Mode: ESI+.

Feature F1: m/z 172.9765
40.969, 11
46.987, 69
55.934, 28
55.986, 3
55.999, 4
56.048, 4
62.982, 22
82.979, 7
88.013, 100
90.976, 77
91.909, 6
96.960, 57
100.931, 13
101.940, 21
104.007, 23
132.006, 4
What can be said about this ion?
Likely inorganic or metal-containing ion. Retention time: 158 s.

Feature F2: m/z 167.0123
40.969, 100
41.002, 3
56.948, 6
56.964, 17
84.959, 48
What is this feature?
Likely inorganic or metal-containing ion. Retention time: 155 s.

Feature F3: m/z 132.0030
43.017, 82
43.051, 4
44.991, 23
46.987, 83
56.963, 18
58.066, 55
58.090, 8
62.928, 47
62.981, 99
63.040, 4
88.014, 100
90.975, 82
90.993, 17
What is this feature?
Likely inorganic or metal-containing ion. Retention time: 158 s.

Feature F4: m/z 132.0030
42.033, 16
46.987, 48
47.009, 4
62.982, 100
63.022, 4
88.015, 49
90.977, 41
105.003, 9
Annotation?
Likely inorganic or metal-containing ion. Retention time: 155 s.

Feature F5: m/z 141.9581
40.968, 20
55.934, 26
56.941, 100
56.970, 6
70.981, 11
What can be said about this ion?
Likely inorganic or metal-containing ion. This scan alone may not settle the call. Retention time: 150 s.

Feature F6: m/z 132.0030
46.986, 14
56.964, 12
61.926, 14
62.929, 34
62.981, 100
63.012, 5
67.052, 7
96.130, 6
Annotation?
Likely inorganic or metal-containing ion. This scan alone may not settle the call. Retention time: 158 s.

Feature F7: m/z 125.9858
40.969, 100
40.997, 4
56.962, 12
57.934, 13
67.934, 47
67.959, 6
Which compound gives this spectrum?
Likely inorganic or metal-containing ion. Retention time: 154 s.

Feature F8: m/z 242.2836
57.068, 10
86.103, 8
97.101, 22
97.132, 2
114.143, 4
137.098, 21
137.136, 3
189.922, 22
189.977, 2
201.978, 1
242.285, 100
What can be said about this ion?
The ion is C16H36N+. Retention time: 152 s.

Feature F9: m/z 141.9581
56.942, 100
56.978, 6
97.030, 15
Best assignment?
Likely inorganic or metal-containing ion. This scan alone may not settle the call. Retention time: 153 s.

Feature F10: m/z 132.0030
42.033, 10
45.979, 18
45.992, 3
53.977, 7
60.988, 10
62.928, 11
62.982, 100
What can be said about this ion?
Likely inorganic or metal-containing ion. Retention time: 152 s.

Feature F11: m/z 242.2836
43.053, 100 C3H7+
55.052, 31
57.069, 34 C4H9+
79.054, 9
82.981, 38
83.005, 4
117.000, 27
224.062, 8
What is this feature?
The ion is C16H36N+. Class: Organonitrogen compounds. This scan alone may not settle the call. Retention time: 152 s.

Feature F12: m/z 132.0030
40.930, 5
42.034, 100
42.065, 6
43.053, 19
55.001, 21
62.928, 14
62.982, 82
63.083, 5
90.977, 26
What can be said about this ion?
Probably not a sample metabolite as such: salt cluster ion, C3H4NO2Na2+. Retention time: 152 s.

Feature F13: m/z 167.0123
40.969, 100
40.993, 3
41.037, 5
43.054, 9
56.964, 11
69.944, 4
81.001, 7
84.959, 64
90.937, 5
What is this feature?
Likely inorganic or metal-containing ion. Retention time: 151 s.

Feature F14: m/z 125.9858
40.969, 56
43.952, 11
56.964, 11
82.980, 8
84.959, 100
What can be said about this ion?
Likely inorganic or metal-containing ion. Retention time: 151 s.

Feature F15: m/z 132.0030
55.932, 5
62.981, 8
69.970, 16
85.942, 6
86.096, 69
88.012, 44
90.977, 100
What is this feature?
Probably not a sample metabolite as such: salt cluster ion, C3H4NO2Na2+. This scan alone may not settle the call. Retention time: 158 s.

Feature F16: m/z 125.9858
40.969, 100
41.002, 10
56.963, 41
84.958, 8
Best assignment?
Likely inorganic or metal-containing ion. This scan alone may not settle the call. Retention time: 153 s.

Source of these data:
Sample origin: Thapsia garganica
Preparation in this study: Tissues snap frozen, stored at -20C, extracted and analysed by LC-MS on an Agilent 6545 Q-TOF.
Project: Thapsia Chemical Defense
MassIVE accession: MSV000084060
